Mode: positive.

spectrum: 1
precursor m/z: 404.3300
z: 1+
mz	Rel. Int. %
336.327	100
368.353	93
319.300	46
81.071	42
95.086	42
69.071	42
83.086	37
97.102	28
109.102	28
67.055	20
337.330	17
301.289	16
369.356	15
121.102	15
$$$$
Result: Tentative composition C23H47ClNO2+. (p = 0.52). Observed at 6.3 min.
Peak formulas, by exact mass: 67.055 C5H7+ | 69.071 C5H9+ | 81.071 C6H9+ | 83.086 C6H11+ | 95.086 C7H11+ | 97.102 C7H13+ | 109.102 C8H13+ | 121.102 C9H13+ | 336.327 C22H42NO+ loss of CH5ClO | 368.353 C23H46NO2+ loss of HCl

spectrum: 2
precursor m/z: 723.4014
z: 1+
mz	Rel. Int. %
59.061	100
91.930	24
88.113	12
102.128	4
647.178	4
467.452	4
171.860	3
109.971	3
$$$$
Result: Low-mass fragments fit 88.113 C5H14N+, 59.061 C2H7N2+. Formula: undetermined. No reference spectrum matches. Observed at 6.3 min.

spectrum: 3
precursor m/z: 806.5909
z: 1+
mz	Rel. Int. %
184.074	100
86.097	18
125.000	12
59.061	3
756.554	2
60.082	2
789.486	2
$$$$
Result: A weak lead: PC 35:1;O2, C43H84NO10P, [M+H]+. (p = 0.57). Observed at 6.3 min.
Peak formulas, by exact mass: 86.097 C5H12N+ | 125.000 C2H6O4P+ | 184.074 C5H15NO4P+

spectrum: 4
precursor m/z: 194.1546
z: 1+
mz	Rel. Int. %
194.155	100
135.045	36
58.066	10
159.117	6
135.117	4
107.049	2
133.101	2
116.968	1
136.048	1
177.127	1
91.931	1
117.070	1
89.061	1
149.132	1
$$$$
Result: Likely formula C12H19NO ([M+H]+, ion C12H20NO+). Observed at 6.3 min.

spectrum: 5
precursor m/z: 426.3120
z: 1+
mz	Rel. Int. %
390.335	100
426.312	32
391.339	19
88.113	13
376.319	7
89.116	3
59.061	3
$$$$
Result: Neutral losses: HCl to 390.335. Low-mass fragments fit 88.113 C5H14N+. Formula: undetermined. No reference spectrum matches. Observed at 6.3 min.

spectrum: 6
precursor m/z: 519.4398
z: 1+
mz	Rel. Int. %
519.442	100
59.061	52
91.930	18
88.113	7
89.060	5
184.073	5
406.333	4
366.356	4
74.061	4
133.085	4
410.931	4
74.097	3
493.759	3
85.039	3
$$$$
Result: The ion is C31H60NaO4+. Another ion of the same compound would help confirm this. Observed at 6.3 min.

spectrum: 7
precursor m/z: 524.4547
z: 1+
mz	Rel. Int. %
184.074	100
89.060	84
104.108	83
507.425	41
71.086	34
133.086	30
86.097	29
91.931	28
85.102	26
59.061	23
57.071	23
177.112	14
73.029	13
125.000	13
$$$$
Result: Low-mass fragments fit 104.108 C5H14NO+, 89.060 C4H9O2+, 86.097 C5H12N+, 85.102 C6H13+, 73.029 C3H5O2+, 71.086 C5H11+, 59.061 C2H7N2+, 57.071 C4H9+. Formula: undetermined. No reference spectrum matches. Observed at 6.3 min.

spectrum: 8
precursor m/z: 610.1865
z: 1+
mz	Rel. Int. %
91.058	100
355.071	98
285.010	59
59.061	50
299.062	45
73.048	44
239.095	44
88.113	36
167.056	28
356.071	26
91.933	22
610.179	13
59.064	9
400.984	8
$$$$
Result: Likely siloxane background ion. (p = 0.95). Observed at 6.3 min.

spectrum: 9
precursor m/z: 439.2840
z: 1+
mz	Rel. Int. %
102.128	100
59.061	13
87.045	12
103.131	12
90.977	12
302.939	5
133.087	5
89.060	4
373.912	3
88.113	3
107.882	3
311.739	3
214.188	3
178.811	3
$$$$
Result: Low-mass fragments fit 102.128 C6H16N+, 87.045 C4H7O2+, 59.061 C2H7N2+. Formula: undetermined. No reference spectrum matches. Observed at 6.3 min.

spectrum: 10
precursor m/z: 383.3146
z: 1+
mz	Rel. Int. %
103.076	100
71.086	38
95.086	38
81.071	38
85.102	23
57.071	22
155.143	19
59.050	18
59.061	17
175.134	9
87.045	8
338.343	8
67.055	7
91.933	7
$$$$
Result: Tentative composition C23H43O4+. Observed at 6.4 min.
Peak formulas, by exact mass: 57.071 C4H9+ | 59.050 C3H7O+ | 67.055 C5H7+ | 71.086 C5H11+ | 81.071 C6H9+ | 85.102 C6H13+ | 87.045 C4H7O2+ | 95.086 C7H11+ | 103.076 C5H11O2+ | 155.143 C10H19O+ | 175.134 C9H19O3+

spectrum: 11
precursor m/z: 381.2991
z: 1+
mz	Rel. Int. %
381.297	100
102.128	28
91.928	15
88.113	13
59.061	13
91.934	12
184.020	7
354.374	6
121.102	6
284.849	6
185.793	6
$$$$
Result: Tentative composition C21H42NaO4+. This scan alone may not settle the call. Observed at 6.4 min.

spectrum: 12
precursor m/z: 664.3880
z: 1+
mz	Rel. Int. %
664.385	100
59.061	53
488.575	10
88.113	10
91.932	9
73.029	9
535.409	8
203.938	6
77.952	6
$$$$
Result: Low-mass fragments fit 88.113 C5H14N+, 73.029 C3H5O2+, 59.061 C2H7N2+. Formula: undetermined. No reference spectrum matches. Observed at 6.4 min.

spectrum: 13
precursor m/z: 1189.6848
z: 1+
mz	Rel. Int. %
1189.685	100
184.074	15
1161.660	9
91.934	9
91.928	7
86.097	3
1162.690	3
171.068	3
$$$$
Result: Neutral losses: C2H4 to 1161.660. Low-mass fragments fit 86.097 C5H12N+. Formula: undetermined. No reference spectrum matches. Observed at 6.4 min.

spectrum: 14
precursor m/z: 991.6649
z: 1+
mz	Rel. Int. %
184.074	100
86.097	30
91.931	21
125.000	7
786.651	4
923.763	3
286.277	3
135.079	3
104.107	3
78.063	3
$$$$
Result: A weak lead: LPC 16:0 or its isomer PC O-16:0, C24H50NO7P, [2M+H]+. Another ion of the same compound would help confirm this. (p = 0.69). Observed at 6.4 min.
Peak formulas, by exact mass: 86.097 C5H12N+ | 125.000 C2H6O4P+ | 184.074 C5H15NO4P+

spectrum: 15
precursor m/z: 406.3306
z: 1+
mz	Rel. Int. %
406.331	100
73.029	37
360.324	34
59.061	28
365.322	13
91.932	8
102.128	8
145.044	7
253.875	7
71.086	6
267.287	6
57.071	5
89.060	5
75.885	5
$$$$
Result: Low-mass fragments fit 102.128 C6H16N+, 89.060 C4H9O2+, 73.029 C3H5O2+, 71.086 C5H11+, 59.061 C2H7N2+, 57.071 C4H9+. Formula: undetermined. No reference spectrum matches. Observed at 6.5 min.

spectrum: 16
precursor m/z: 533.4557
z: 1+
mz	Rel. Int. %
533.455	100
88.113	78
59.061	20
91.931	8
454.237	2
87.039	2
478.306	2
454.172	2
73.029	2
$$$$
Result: The ion is C32H62NaO4+. Another ion of the same compound would help confirm this. Observed at 6.5 min.

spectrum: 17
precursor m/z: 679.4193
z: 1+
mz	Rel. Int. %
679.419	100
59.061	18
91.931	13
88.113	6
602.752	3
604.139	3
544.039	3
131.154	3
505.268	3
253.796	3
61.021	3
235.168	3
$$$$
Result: Low-mass fragments fit 131.154 C7H19N2+, 88.113 C5H14N+, 59.061 C2H7N2+. Formula: undetermined. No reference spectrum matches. Observed at 6.5 min.

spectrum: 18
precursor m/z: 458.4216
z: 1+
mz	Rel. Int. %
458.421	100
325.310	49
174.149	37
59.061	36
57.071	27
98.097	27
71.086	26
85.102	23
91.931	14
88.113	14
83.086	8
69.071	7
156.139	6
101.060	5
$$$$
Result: Tentative composition C27H56NO4+. (p = 0.55). Observed at 6.5 min.
Peak formulas, by exact mass: 57.071 C4H9+ | 69.071 C5H9+ | 71.086 C5H11+ | 83.086 C6H11+ | 85.102 C6H13+ | 88.113 C5H14N+ | 98.097 C6H12N+ | 101.060 C5H9O2+ | 156.139 C9H18NO+ | 174.149 C9H20NO2+ | 325.310 C21H41O2+ | 458.421 precursor

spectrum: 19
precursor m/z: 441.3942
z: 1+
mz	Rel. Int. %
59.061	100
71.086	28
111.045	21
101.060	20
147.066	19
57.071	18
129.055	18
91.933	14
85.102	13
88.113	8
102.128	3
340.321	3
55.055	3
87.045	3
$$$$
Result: Likely formula C27H52O4 ([M+H]+, ion C27H53O4+). (p = 0.89). Observed at 6.5 min.
Ranked candidates for C27H52O4 [M+H]+: CCCCCCCCCCCCCOC(=O)CCCCC(=O)OCCCCCCCC (in silico), p=14% | something else, p=86%
Peak formulas, by exact mass: 57.071 C4H9+ | 71.086 C5H11+ | 85.102 C6H13+ | 101.060 C5H9O2+ | 111.045 C6H7O2+ | 129.055 C6H9O3+ | 147.066 C6H11O4+

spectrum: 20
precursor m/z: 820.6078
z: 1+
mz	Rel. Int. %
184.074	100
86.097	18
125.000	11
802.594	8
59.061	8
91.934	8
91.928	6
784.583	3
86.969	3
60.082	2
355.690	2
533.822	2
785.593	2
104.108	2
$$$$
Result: Low-mass fragments fit 86.097 C5H12N+, 59.061 C2H7N2+. Formula: undetermined. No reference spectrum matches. Observed at 6.5 min.

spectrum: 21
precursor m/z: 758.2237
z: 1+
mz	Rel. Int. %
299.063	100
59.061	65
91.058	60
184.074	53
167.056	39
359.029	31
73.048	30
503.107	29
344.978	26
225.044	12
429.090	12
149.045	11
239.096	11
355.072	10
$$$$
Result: Likely siloxane background ion. (p = 0.95). Observed at 6.5 min.

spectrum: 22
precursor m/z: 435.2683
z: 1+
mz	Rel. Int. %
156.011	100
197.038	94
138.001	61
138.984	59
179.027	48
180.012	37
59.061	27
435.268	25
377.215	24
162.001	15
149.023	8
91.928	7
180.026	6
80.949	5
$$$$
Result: Low-mass fragments fit 59.061 C2H7N2+. Formula: undetermined. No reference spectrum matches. Observed at 6.5 min.

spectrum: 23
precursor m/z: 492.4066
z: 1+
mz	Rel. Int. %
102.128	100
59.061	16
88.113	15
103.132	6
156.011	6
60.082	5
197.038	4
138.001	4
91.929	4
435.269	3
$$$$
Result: Tentative composition C30H54NO4+. (p = 0.65). Observed at 6.5 min.
Peak formulas, by exact mass: 60.082 C3H10N+ | 88.113 C5H14N+ | 102.128 C6H16N+

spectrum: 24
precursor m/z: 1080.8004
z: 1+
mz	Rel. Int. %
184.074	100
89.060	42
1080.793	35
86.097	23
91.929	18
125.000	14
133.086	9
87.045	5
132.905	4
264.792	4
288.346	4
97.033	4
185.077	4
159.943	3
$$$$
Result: Low-mass fragments fit 89.060 C4H9O2+, 87.045 C4H7O2+, 86.097 C5H12N+. Formula: undetermined. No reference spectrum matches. Observed at 6.5 min.

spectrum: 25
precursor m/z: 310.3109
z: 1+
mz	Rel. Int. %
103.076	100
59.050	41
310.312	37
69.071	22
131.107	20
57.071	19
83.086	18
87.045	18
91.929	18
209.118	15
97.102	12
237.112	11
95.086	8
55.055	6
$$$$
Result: The ion is C20H40NO+. Much of the strong signal is not assigned to this ion. Observed at 6.5 min.

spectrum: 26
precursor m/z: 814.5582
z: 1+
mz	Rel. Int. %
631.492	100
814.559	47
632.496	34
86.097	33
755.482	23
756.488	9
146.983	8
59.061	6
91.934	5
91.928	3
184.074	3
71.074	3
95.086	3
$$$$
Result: Likely the lipid PC 34:1;O2 (C42H82NO10P, [M+Na]+). (p = 0.79). Observed at 6.5 min.
Peak formulas, by exact mass: 86.097 C5H12N+ | 146.983 C2H5NaO4P+ | 755.482 C39H73NaO10P+ loss of C3H9N | 814.559 precursor

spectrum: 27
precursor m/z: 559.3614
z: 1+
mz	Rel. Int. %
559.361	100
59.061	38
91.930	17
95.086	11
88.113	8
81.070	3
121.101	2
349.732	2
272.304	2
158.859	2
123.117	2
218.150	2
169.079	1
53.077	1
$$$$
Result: Low-mass fragments fit 121.101 C9H13+, 95.086 C7H11+, 88.113 C5H14N+, 81.070 C6H9+, 59.061 C2H7N2+. Formula: undetermined. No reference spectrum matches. Observed at 6.5 min.

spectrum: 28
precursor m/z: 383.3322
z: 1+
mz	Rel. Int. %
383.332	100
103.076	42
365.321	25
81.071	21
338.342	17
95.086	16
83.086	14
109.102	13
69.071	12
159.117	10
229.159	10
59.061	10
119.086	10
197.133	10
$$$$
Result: The ion is C27H43O+. Likely class: Steroids and steroid derivatives. (p = 0.98). Observed at 6.5 min.
Ranked candidates for C27H42O [M+H]+: CC(C)CCCC(C)C1CC=C2C3=C(CCC21C)C1(C)CCC(O)CC1=CC3, p=15% | something else, p=85%
Peak formulas, by exact mass: 69.071 C5H9+ | 81.071 C6H9+ | 83.086 C6H11+ | 95.086 C7H11+ | 109.102 C8H13+ | 119.086 C9H11+ | 159.117 C12H15+ | 197.133 C15H17+ | 229.159 C16H21O+ | 365.321 C27H41+ loss of H2O | 383.332 precursor

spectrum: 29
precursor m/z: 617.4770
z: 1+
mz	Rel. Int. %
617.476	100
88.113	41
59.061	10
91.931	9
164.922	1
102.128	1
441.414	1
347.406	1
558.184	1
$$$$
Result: Tentative composition C36H66NaO6+. This scan alone may not settle the call. Observed at 6.5 min.

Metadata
Organism or sample type: Homo sapiens
Acquired on: Q-Exactive
Preparation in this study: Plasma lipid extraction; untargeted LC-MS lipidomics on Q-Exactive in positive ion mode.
Material: plasma
Method: positive mode LC-MS, Q-Exactive
Clinical group: early-stage lung cancer
Dataset: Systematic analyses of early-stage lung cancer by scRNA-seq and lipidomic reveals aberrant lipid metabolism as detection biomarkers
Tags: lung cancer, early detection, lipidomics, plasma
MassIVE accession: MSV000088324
